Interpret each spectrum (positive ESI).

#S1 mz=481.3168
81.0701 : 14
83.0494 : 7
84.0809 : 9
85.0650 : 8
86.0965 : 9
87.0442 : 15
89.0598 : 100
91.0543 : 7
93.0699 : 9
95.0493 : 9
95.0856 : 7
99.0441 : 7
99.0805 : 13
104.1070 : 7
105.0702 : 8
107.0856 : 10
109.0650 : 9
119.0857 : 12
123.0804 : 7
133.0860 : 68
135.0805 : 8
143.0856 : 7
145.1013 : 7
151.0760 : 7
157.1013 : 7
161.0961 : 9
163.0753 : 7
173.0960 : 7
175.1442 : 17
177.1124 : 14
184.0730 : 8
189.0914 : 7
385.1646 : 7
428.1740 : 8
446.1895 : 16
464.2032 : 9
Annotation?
Fragments with one fitting formula: 173.0960 C12H13O+, 157.1013 C12H13+, 151.0760 C9H11O2+, 145.1013 C11H13+, 143.0856 C11H11+, 135.0805 C9H11O+, 123.0804 C8H11O+, 119.0857 C9H11+, 109.0650 C7H9O+, 107.0856 C8H11+, 105.0702 C8H9+, 104.1070 C5H14NO+, 99.0805 C6H11O+, 99.0441 C5H7O2+, 95.0856 C7H11+, 95.0493 C6H7O+, 93.0699 C7H9+, 91.0543 C7H7+, 89.0598 C4H9O2+, 87.0442 C4H7O2+, 86.0965 C5H12N+, 85.0650 C5H9O+, 84.0809 C5H10N+, 83.0494 C5H7O+, 81.0701 C6H9+. Tentative formulas, best first: C27H45O7+ 0.31. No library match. Eluted at 6.0 min.

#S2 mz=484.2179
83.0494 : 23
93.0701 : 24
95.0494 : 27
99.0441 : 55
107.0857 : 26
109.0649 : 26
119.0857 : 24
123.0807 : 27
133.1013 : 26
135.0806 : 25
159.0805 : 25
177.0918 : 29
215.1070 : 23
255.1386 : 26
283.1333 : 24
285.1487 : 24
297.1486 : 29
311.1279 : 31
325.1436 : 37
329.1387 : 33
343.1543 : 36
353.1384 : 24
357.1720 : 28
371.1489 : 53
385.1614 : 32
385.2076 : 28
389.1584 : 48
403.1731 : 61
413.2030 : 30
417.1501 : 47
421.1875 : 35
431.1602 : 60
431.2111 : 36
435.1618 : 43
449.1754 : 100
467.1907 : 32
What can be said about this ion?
Ion formula C23H34NO10+; adduct and structure open. This scan alone may not settle the call. Eluted at 6.3 min.

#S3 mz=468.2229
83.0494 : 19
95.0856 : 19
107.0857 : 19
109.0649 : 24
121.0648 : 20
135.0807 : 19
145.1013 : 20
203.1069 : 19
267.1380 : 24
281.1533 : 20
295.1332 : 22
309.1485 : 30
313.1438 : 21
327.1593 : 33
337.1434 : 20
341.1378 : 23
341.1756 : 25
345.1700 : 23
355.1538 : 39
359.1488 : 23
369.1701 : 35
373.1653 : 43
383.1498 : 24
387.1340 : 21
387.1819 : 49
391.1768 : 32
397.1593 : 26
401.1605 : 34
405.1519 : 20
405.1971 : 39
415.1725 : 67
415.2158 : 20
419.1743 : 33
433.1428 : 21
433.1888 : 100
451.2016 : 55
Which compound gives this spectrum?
Ion C23H34NO9+, likely [M+NH4]+ of C23H30O9; structure open. (p = 0.94). Eluted at 6.3 min.
Assigned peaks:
m/z 83.0494 C5H7O+
m/z 95.0856 C7H11+
m/z 107.0857 C8H11+
m/z 109.0649 C7H9O+
m/z 121.0648 C8H9O+
m/z 135.0807 C9H11O+
m/z 145.1013 C11H13+
m/z 203.1069 C13H15O2+
m/z 309.1485 C20H21O3+ loss of C3H13NO6
m/z 327.1593 C20H23O4+ loss of C3H11NO5
m/z 337.1434 C21H21O4+ loss of C2H13NO5
m/z 341.1378 C20H21O5+ loss of C3H13NO4
m/z 341.1756 C21H25O4+ loss of C2H9NO5
m/z 345.1700 C20H25O5+ loss of C3H9NO4
m/z 355.1538 C21H23O5+ loss of C2H11NO4
m/z 359.1488 C20H23O6+ loss of C3H11NO3
m/z 369.1701 C22H25O5+ loss of CH9NO4
m/z 373.1653 C21H25O6+ loss of C2H9NO3
m/z 383.1498 C22H23O6+ loss of CH11NO3
m/z 401.1605 C22H25O7+ loss of CH9NO2

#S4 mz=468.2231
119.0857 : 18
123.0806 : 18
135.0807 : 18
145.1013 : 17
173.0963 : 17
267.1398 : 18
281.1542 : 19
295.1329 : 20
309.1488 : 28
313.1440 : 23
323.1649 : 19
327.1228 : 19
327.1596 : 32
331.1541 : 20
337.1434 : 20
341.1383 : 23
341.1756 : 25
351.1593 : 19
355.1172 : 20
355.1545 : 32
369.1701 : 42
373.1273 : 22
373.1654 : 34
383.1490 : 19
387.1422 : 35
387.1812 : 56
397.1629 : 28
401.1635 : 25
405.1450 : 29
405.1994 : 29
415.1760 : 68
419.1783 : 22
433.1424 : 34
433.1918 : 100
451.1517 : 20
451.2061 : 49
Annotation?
Ion formula C23H34NO9+; adduct and structure open. (p = 0.99). Eluted at 6.0 min.
Assigned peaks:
m/z 119.0857 C9H11+
m/z 123.0806 C8H11O+
m/z 135.0807 C9H11O+
m/z 145.1013 C11H13+
m/z 173.0963 C12H13O+
m/z 309.1488 C20H21O3+ loss of C3H13NO6
m/z 323.1649 C21H23O3+ loss of C2H11NO6
m/z 327.1596 C20H23O4+ loss of C3H11NO5
m/z 331.1541 C19H23O5+ loss of C4H11NO4
m/z 337.1434 C21H21O4+ loss of C2H13NO5
m/z 341.1383 C20H21O5+ loss of C3H13NO4
m/z 341.1756 C21H25O4+ loss of C2H9NO5
m/z 351.1593 C22H23O4+ loss of CH11NO5
m/z 355.1172 C20H19O6+ loss of C3H15NO3
m/z 355.1545 C21H23O5+ loss of C2H11NO4
m/z 369.1701 C22H25O5+ loss of CH9NO4
m/z 373.1654 C21H25O6+ loss of C2H9NO3
m/z 383.1490 C22H23O6+ loss of CH11NO3
m/z 387.1812 C22H27O6+ loss of CH7NO3
m/z 405.1994 C18H31NO9+•
m/z 415.1760 C23H27O7+ loss of 2 H2O + NH3

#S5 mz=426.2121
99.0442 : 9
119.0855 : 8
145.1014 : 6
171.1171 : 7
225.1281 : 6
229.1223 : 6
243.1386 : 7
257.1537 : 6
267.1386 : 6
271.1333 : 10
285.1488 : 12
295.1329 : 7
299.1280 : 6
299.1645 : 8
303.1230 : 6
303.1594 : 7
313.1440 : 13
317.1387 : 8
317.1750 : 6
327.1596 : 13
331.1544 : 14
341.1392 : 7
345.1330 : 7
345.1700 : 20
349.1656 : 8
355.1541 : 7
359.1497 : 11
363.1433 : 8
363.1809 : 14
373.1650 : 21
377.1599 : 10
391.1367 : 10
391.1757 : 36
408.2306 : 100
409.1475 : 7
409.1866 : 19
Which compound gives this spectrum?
Ion C21H32NO8+, likely [M+NH4]+ of C21H28O8; structure open. (p = 0.99). Eluted at 6.3 min.
Assigned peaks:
m/z 99.0442 C5H7O2+
m/z 119.0855 C9H11+
m/z 145.1014 C11H13+
m/z 171.1171 C13H15+
m/z 225.1281 C16H17O+
m/z 229.1223 C15H17O2+ loss of C6H15NO6
m/z 243.1386 C16H19O2+ loss of C5H13NO6
m/z 257.1537 C17H21O2+ loss of C4H11NO6
m/z 267.1386 C18H19O2+ loss of C3H13NO6
m/z 285.1488 C18H21O3+ loss of C3H11NO5
m/z 295.1329 C19H19O3+ loss of C2H13NO5
m/z 299.1280 C18H19O4+ loss of C3H13NO4
m/z 299.1645 C19H23O3+ loss of C2H9NO5
m/z 303.1594 C18H23O4+ loss of C3H9NO4
m/z 313.1440 C19H21O4+ loss of C2H11NO4
m/z 317.1387 C18H21O5+ loss of C3H11NO3
m/z 317.1750 C19H25O4+ loss of C2H7NO4
m/z 327.1596 C20H23O4+ loss of CH9NO4
m/z 331.1544 C19H23O5+ loss of C2H9NO3
m/z 341.1392 C20H21O5+ loss of CH11NO3
m/z 345.1330 C19H21O6+ loss of C2H11NO2
m/z 345.1700 C20H25O5+ loss of CH7NO3
m/z 349.1656 C19H25O6+ loss of C2H7NO2
m/z 355.1541 C21H23O5+ loss of H9NO3
m/z 359.1497 C20H23O6+ loss of CH9NO2
m/z 363.1433 C19H23O7+ loss of C2H9NO
m/z 363.1809 C20H27O6+ loss of CH5NO2
m/z 373.1650 C21H25O6+ loss of 2 H2O + NH3
m/z 377.1599 C20H25O7+ loss of CH7NO
m/z 391.1757 C21H27O7+ loss of H2O + NH3
m/z 409.1866 C21H29O8+ loss of NH3

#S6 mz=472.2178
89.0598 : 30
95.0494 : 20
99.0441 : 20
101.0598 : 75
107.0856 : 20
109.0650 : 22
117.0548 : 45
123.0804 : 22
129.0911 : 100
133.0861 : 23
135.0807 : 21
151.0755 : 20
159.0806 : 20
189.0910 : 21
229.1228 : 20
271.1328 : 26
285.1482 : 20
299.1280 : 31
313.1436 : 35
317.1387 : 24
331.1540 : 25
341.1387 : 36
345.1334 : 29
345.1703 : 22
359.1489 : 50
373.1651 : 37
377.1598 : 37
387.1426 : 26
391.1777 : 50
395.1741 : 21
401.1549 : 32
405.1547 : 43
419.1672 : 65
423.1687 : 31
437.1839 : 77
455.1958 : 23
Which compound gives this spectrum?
Ion C22H34NO10+, likely [M+NH4]+ of C22H30O10; structure open. (p = 0.88). Eluted at 6.0 min.
Assigned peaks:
m/z 89.0598 C4H9O2+
m/z 95.0494 C6H7O+
m/z 99.0441 C5H7O2+
m/z 101.0598 C5H9O2+
m/z 107.0856 C8H11+
m/z 109.0650 C7H9O+
m/z 117.0548 C5H9O3+
m/z 123.0804 C8H11O+
m/z 129.0911 C7H13O2+
m/z 135.0807 C9H11O+
m/z 151.0755 C9H11O2+
m/z 159.0806 C11H11O+
m/z 189.0910 C12H13O2+
m/z 229.1228 C15H17O2+
m/z 313.1436 C19H21O4+ loss of C3H13NO6
m/z 331.1540 C19H23O5+ loss of C3H11NO5
m/z 341.1387 C20H21O5+ loss of C2H13NO5
m/z 345.1334 C19H21O6+ loss of C3H13NO4
m/z 345.1703 C20H25O5+ loss of C2H9NO5
m/z 359.1489 C20H23O6+ loss of C2H11NO4
m/z 373.1651 C21H25O6+ loss of CH9NO4
m/z 377.1598 C20H25O7+ loss of C2H9NO3
m/z 405.1547 C21H25O8+ loss of CH9NO2

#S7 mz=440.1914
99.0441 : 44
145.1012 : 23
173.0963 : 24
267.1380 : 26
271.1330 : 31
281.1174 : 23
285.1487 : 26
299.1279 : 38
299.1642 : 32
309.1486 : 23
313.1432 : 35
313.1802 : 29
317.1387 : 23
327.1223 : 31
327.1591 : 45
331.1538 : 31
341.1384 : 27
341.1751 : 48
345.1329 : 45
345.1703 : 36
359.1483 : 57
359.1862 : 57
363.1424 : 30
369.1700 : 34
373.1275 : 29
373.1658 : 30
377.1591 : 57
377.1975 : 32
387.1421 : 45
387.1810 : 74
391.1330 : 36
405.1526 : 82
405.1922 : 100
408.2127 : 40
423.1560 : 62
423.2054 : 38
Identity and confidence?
Ion C21H30NO9+, likely [M+NH4]+ of C21H26O9; structure open. This scan alone may not settle the call. (p = 0.90). Eluted at 6.2 min.
Assigned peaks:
m/z 99.0441 C5H7O2+
m/z 145.1012 C11H13+
m/z 173.0963 C12H13O+
m/z 267.1380 C18H19O2+ loss of C3H11NO7
m/z 271.1330 C17H19O3+ loss of C4H11NO6
m/z 281.1174 C18H17O3+ loss of C3H13NO6
m/z 285.1487 C18H21O3+ loss of C3H9NO6
m/z 299.1279 C18H19O4+ loss of C3H11NO5
m/z 299.1642 C19H23O3+ loss of C2H7NO6
m/z 309.1486 C20H21O3+ loss of CH9NO6
m/z 313.1432 C19H21O4+ loss of C2H9NO5
m/z 313.1802 C20H25O3+ loss of CH5NO6
m/z 317.1387 C18H21O5+ loss of C3H9NO4
m/z 327.1223 C19H19O5+ loss of C2H11NO4
m/z 327.1591 C20H23O4+ loss of CH7NO5
m/z 331.1538 C19H23O5+ loss of C2H7NO4
m/z 341.1384 C20H21O5+ loss of CH9NO4
m/z 345.1329 C19H21O6+ loss of C2H9NO3
m/z 345.1703 C20H25O5+ loss of CH5NO4
m/z 359.1483 C20H23O6+ loss of CH7NO3
m/z 373.1275 C20H21O7+ loss of CH9NO2
m/z 377.1591 C20H25O7+ loss of CH5NO2

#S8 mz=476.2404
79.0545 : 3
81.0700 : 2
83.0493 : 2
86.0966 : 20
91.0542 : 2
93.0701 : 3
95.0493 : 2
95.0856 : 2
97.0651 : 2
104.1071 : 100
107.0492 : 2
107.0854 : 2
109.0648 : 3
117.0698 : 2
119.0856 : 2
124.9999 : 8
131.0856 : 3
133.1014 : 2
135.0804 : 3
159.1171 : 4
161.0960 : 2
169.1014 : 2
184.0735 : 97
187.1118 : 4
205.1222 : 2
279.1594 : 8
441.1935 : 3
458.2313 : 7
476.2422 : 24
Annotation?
A weak lead: LPC 14:4;O, C22H38NO8P, [M+H]+. (p = 0.55). Eluted at 6.2 min.
Assigned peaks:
m/z 86.0966 C5H12N+
m/z 104.1071 C5H14NO+
m/z 124.9999 C2H6O4P+
m/z 159.1171 C12H15+
m/z 184.0735 C5H15NO4P+
m/z 279.1594 C16H23O4+ loss of C6H16NO4P
m/z 458.2313 C22H37NO7P+ loss of H2O
m/z 476.2422 C22H39NO8P+ (precursor)

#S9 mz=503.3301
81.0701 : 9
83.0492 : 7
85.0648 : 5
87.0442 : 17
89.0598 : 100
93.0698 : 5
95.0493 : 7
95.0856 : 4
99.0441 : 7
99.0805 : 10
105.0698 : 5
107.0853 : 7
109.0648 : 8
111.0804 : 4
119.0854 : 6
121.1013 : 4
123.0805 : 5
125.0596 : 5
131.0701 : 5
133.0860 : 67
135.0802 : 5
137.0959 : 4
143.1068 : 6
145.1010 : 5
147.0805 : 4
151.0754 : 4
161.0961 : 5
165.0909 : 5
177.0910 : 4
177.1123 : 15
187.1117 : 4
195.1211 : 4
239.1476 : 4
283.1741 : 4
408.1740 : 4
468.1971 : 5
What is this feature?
Fragments with one fitting formula: 143.1068 C8H15O2+, 131.0701 C6H11O3+, 119.0854 C9H11+, 109.0648 C7H9O+, 107.0853 C8H11+, 99.0805 C6H11O+, 99.0441 C5H7O2+, 95.0493 C6H7O+, 89.0598 C4H9O2+, 87.0442 C4H7O2+, 83.0492 C5H7O+, 81.0701 C6H9+. Formula: undetermined. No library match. Eluted at 6.1 min.

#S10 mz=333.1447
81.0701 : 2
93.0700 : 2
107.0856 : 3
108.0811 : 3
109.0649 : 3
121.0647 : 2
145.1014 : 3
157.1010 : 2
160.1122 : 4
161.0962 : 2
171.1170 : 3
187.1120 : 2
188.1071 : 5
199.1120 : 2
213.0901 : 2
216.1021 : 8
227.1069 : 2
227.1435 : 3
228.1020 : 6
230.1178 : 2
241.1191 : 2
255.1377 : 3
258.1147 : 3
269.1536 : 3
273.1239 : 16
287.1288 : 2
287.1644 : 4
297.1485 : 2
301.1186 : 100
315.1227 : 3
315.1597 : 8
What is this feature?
Ion C17H21N2O5+, likely [M+H]+ of C17H20N2O5; structure open. (p = 0.85). Eluted at 6.3 min.
Assigned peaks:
m/z 188.1071 C12H14NO+ loss of C5H7NO4
m/z 216.1021 C13H14NO2+ loss of C4H7NO3
m/z 228.1020 C14H14NO2+ loss of C3H7NO3
m/z 273.1239 C15H17N2O3+ loss of C2H4O2
m/z 301.1186 C16H17N2O4+ loss of CH4O

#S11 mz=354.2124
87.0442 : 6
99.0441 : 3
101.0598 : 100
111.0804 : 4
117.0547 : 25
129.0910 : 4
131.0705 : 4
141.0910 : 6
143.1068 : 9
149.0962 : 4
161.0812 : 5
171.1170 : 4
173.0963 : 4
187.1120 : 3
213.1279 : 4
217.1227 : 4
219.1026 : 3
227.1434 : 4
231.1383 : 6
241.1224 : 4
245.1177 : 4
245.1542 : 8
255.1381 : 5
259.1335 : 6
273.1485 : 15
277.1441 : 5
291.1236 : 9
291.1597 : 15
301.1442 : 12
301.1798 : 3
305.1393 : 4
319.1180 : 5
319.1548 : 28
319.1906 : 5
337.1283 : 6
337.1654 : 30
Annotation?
Ion C15H32NO8+, likely [M+NH4]+ of C15H28O8; structure open. This scan alone may not settle the call. (p = 0.90). Eluted at 6.3 min.
Assigned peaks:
m/z 87.0442 C4H7O2+
m/z 101.0598 C5H9O2+
m/z 117.0547 C5H9O3+
m/z 141.0910 C8H13O2+
m/z 143.1068 C8H15O2+
m/z 161.0812 C7H13O4+ loss of C8H19NO4

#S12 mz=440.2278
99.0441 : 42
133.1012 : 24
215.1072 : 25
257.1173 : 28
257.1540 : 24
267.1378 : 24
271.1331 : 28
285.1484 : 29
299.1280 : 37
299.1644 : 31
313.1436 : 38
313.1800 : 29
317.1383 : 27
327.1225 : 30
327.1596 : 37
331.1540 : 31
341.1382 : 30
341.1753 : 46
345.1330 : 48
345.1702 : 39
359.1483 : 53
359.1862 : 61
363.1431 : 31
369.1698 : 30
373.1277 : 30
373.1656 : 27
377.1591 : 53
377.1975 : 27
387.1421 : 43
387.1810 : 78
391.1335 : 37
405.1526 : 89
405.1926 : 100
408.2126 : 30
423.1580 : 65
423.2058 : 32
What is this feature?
Ion C22H34NO8+, likely [M+NH4]+ of C22H30O8; structure open. (p = 0.93). Eluted at 6.2 min.
Assigned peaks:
m/z 99.0441 C5H7O2+
m/z 215.1072 C14H15O2+
m/z 257.1540 C17H21O2+ loss of C5H13NO6
m/z 299.1644 C19H23O3+ loss of C3H11NO5
m/z 313.1436 C19H21O4+ loss of C3H13NO4
m/z 313.1800 C20H25O3+ loss of C2H9NO5
m/z 327.1225 C19H19O5+ loss of C3H15NO3
m/z 327.1596 C20H23O4+ loss of C2H11NO4
m/z 331.1540 C19H23O5+ loss of C3H11NO3
m/z 341.1382 C20H21O5+ loss of C2H13NO3
m/z 341.1753 C21H25O4+ loss of CH9NO4
m/z 345.1330 C19H21O6+ loss of C3H13NO2
m/z 345.1702 C20H25O5+ loss of C2H9NO3
m/z 359.1483 C20H23O6+ loss of C2H11NO2
m/z 359.1862 C21H27O5+ loss of CH7NO3
m/z 363.1431 C19H23O7+ loss of C3H11NO
m/z 369.1698 C22H25O5+ loss of H9NO3
m/z 373.1656 C21H25O6+ loss of CH9NO2
m/z 377.1591 C20H25O7+ loss of C2H9NO
m/z 387.1810 C22H27O6+ loss of 2 H2O + NH3

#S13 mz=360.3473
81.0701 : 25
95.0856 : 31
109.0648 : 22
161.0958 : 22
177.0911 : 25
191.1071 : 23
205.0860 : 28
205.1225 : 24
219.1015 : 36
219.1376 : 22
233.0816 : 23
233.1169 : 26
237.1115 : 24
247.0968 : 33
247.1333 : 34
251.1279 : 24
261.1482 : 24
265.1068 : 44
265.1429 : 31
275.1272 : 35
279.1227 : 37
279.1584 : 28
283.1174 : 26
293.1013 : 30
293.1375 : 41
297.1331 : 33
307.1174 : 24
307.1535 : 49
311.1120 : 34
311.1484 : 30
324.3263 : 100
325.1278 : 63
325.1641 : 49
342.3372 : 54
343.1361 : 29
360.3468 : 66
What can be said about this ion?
Ion C21H46NO3+, likely [M+H]+ of C21H45NO3; structure open. Much of the strong signal is not assigned to this ion. Eluted at 6.1 min.

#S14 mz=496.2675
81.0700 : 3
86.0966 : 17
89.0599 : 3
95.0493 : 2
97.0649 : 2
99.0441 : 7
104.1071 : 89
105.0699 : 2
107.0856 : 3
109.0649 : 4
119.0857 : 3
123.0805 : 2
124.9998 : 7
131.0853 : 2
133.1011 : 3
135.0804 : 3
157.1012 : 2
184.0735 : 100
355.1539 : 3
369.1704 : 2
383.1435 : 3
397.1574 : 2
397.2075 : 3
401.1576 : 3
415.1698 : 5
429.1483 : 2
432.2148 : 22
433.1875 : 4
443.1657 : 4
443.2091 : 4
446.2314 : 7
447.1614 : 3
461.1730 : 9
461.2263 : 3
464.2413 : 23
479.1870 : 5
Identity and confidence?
Precursor loses CH4O to 464.2413. Tentative formulas, best first: C22H43NO9P+ 0.70; C27H39NNaO6+ 0.09. The first would be C22H42NO9P as [M+H]+. Under C22H43NO9P+: fragment formulas: 464.2413 C21H39NO8P+, 446.2314 C21H37NO7P+, 432.2148 C20H35NO7P+, 184.0735 C5H15NO4P+, 124.9998 C2H6O4P+, 104.1071 C5H14NO+, 99.0441 C5H7O2+, 86.0966 C5H12N+. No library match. Eluted at 6.2 min.

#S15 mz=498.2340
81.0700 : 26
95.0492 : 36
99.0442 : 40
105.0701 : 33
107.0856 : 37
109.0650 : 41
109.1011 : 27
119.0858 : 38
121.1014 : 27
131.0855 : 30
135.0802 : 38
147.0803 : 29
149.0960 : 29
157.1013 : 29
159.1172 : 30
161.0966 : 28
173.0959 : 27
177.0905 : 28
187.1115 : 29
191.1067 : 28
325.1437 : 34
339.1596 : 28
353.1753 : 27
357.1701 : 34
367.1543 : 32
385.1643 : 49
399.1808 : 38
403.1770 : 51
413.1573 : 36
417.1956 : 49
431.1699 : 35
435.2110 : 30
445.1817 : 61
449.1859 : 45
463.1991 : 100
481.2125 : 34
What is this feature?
Ion formula C24H36NO10+; adduct and structure open. (p = 0.99). Eluted at 6.4 min.
Assigned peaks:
m/z 81.0700 C6H9+
m/z 95.0492 C6H7O+
m/z 99.0442 C5H7O2+
m/z 105.0701 C8H9+
m/z 107.0856 C8H11+
m/z 109.0650 C7H9O+
m/z 109.1011 C8H13+
m/z 119.0858 C9H11+
m/z 121.1014 C9H13+
m/z 131.0855 C10H11+
m/z 135.0802 C9H11O+
m/z 147.0803 C10H11O+
m/z 149.0960 C10H13O+
m/z 157.1013 C12H13+
m/z 159.1172 C12H15+
m/z 161.0966 C11H13O+
m/z 173.0959 C12H13O+
m/z 177.0905 C11H13O2+
m/z 187.1115 C13H15O+
m/z 191.1067 C12H15O2+
m/z 339.1596 C21H23O4+ loss of C3H13NO6
m/z 353.1753 C22H25O4+ loss of C2H11NO6
m/z 357.1701 C21H25O5+ loss of C3H11NO5
m/z 367.1543 C22H23O5+ loss of C2H13NO5
m/z 385.1643 C22H25O6+ loss of C2H11NO4
m/z 399.1808 C23H27O6+ loss of CH9NO4
m/z 431.1699 C23H27O8+ loss of CH9NO2
m/z 435.2110 C19H33NO10+•

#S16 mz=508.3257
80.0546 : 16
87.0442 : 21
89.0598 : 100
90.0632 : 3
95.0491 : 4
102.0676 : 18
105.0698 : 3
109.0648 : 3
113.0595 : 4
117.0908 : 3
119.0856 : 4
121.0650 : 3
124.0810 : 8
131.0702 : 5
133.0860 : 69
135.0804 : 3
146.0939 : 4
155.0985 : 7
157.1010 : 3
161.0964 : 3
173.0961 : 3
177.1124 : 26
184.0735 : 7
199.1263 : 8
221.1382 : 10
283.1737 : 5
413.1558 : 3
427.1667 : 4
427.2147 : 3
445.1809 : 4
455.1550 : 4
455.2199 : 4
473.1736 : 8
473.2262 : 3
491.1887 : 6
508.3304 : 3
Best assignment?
Ion formula probably C28H46NO7+. This scan alone may not settle the call. (p = 0.60). Eluted at 6.0 min.
Assigned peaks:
m/z 87.0442 C4H7O2+
m/z 113.0595 C6H9O2+
m/z 119.0856 C9H11+
m/z 131.0702 C6H11O3+
m/z 508.3304 C28H46NO7+ (precursor)

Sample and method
Source given for the study: Ocean Environmental Samples
Mass spectrometer: Q Exactive
Sample metadata: method: Q Exactive
Study: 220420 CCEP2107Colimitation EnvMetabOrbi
